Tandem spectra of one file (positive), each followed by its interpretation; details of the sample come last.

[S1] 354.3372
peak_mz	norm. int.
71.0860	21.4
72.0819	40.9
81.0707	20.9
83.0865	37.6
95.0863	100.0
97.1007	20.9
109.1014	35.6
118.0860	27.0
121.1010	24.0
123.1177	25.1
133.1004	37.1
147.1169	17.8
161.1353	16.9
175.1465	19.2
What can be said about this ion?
Best ion formula, uncertain: C22H44NO2+. tR 518 s.
Peak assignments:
  71.0860 = C5H11+
  72.0819 = C4H10N+
  81.0707 = C6H9+
  83.0865 = C6H11+
  95.0863 = C7H11+
  97.1007 = C7H13+
  109.1014 = C8H13+
  118.0860 = C5H12NO2+
  121.1010 = C9H13+
  123.1177 = C9H15+
  147.1169 = C11H15+

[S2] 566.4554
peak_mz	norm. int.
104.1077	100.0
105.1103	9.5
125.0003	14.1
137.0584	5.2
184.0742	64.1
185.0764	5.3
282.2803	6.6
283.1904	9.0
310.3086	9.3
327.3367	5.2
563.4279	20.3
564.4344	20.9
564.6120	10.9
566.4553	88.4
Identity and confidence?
Probably PC O-22:0, C30H64NO6P, as [M+H]+. tR 558 s.
Peak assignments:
  104.1077 = C5H14NO+
  125.0003 = C2H6O4P+
  282.2803 = C18H36NO+
  566.4553 = precursor

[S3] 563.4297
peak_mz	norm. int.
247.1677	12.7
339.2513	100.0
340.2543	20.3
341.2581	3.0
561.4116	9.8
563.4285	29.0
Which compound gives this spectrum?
Best ion formula, uncertain: C32H60NaO6+. tR 544 s.
Peak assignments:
  247.1677 = C14H24NaO2+
  339.2513 = C18H36NaO4+
  563.4285 = precursor

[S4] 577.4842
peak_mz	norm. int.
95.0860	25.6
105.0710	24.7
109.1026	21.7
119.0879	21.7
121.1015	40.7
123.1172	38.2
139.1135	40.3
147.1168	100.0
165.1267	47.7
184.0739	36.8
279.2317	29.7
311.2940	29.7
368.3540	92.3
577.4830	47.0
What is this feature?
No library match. Formula: undetermined. By mass alone: 147.1168 C11H15+, 123.1172 C9H15+, 121.1015 C9H13+, 95.0860 C7H11+. tR 550 s.

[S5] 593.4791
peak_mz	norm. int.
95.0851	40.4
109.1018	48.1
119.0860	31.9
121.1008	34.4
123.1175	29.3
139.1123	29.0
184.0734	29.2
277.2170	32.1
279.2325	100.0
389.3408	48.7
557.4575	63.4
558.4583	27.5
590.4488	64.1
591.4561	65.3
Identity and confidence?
Best ion formula, uncertain: C36H65O6+. tR 552 s.
Peak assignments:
  95.0851 = C7H11+
  109.1018 = C8H13+
  119.0860 = C9H11+
  121.1008 = C9H13+
  123.1175 = C9H15+
  139.1123 = C9H15O+
  277.2170 = C18H29O2+
  279.2325 = C18H31O2+
  557.4575 = C36H61O4+ (loss of 2 H2O)

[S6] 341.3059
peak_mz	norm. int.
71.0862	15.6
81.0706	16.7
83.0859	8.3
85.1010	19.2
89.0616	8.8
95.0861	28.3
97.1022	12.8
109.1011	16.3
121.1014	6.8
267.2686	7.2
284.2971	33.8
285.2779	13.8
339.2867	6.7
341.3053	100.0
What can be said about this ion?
Best ion formula, uncertain: C21H41O3+. tR 541 s.
Peak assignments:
  71.0862 = C5H11+
  81.0706 = C6H9+
  83.0859 = C6H11+
  85.1010 = C6H13+
  95.0861 = C7H11+
  97.1022 = C7H13+
  109.1011 = C8H13+
  121.1014 = C9H13+
  267.2686 = C18H35O+ (loss of C3H6O2)
  341.3053 = precursor

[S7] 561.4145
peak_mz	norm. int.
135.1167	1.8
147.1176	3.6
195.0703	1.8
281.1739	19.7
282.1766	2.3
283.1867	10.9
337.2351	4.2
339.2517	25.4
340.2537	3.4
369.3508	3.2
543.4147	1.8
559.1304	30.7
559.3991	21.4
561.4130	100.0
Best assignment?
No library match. Formula: undetermined. By mass alone: 147.1176 C11H15+, 135.1167 C10H15+. tR 538 s.

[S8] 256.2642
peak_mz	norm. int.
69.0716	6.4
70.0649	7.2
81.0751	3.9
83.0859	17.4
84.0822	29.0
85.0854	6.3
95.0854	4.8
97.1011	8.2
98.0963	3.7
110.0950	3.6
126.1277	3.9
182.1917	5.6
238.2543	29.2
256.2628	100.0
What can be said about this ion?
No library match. Formula: undetermined. Neutral losses: H2O to 238.2543. By mass alone: 126.1277 C8H16N+, 98.0963 C6H12N+, 97.1011 C7H13+, 83.0859 C6H11+, 70.0649 C4H8N+. Commonly read as 70.0649 (proline immonium), though other structures fit. tR 550 s.

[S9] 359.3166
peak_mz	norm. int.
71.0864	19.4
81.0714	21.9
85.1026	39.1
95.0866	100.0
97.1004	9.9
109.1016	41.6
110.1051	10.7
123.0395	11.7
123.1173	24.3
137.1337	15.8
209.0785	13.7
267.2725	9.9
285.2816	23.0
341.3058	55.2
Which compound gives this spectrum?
Best ion formula, uncertain: C21H43O4+. Another ion of the same compound would help confirm this. tR 541 s.
Peak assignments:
  71.0864 = C5H11+
  95.0866 = C7H11+
  109.1016 = C8H13+
  123.1173 = C9H15+
  137.1337 = C10H17+
  341.3058 = C21H41O3+ (loss of H2O)

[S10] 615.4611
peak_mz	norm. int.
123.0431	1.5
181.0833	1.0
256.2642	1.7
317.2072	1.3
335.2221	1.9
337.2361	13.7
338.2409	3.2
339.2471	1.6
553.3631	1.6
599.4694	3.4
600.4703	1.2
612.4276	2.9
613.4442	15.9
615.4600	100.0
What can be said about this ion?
Composition C36H64NaO6+; not identified further. This scan alone may not settle the call. tR 553 s.

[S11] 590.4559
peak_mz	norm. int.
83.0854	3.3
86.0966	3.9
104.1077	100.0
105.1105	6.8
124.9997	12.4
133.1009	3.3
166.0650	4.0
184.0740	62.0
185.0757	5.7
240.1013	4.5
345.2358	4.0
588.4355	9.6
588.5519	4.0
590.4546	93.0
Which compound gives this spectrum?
Tentatively the lipid LPC O-24:2 (C32H64NO6P, [M+H]+). tR 526 s.
Peak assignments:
  104.1077 = C5H14NO+
  124.9997 = C2H6O4P+
  240.1013 = C8H19NO5P+
  590.4546 = precursor

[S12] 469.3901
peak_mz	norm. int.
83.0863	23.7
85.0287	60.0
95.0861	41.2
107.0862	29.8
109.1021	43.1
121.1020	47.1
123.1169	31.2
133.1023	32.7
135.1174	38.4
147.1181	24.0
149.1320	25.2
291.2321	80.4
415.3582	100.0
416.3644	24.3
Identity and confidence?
Best ion formula, uncertain: C28H53O5+. This scan alone may not settle the call. tR 537 s.
Peak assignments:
  83.0863 = C6H11+
  85.0287 = C4H5O2+
  95.0861 = C7H11+
  107.0862 = C8H11+
  109.1021 = C8H13+
  121.1020 = C9H13+
  123.1169 = C9H15+
  133.1023 = C10H13+
  135.1174 = C10H15+
  147.1181 = C11H15+
  149.1320 = C11H17+
  415.3582 = C28H47O2+ (loss of 3 H2O)

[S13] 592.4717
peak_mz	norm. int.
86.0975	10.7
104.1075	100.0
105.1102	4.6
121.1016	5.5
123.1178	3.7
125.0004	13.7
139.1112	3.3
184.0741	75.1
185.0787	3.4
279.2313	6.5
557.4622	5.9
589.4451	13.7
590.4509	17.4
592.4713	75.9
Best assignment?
Tentatively the lipid LPC O-24:1 (C32H66NO6P, [M+H]+). tR 560 s.
Peak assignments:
  86.0975 = C5H12N+
  104.1075 = C5H14NO+
  121.1016 = C9H13+
  125.0004 = C2H6O4P+
  592.4713 = precursor

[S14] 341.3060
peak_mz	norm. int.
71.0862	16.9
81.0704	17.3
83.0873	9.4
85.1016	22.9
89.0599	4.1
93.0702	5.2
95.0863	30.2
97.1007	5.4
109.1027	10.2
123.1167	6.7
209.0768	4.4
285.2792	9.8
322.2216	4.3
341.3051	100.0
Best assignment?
Probably MG 18:0, C21H42O4, as [M+H-H2O]+. tR 547 s.
Peak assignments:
  71.0862 = C5H11+
  81.0704 = C6H9+
  85.1016 = C6H13+
  93.0702 = C7H9+
  95.0863 = C7H11+
  97.1007 = C7H13+
  123.1167 = C9H15+
  285.2792 = C18H37O2+ (loss of C3H4O)
  341.3051 = precursor

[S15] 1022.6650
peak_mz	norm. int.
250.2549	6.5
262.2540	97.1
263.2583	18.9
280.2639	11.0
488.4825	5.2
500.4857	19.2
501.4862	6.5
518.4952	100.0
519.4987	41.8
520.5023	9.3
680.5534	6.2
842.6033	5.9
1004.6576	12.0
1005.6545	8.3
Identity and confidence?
Likely formula C52H95NO18 ([M+H]+, ion C52H96NO18+). Class: Sphingolipids. tR 559 s.
Peak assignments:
  262.2540 = C18H32N+
  280.2639 = C18H34NO+
  488.4825 = C33H62NO+
  500.4857 = C34H62NO+
  518.4952 = C34H64NO2+
  842.6033 = C46H84NO12+
  1004.6576 = C52H94NO17+ (loss of H2O)
Structure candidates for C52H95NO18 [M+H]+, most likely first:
  CCCCCCCCCC=CCCC=CC(O)C(COC1OC(CO)C(OC2OC(CO)C(OC3OC(CO)C(O)C(O)C3O)C(O)C2O)C(O)C1O)NC(=O)CCCCCCCCCCCCCCC, p=0.10
  none of these, p=0.90

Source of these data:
Species: Homo sapiens
Acquired on: maXis
Preparation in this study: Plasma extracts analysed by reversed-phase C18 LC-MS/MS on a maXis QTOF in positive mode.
Material: blood plasma
Method: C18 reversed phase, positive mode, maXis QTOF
Data set: ONR - Human-Plasma - QTOF
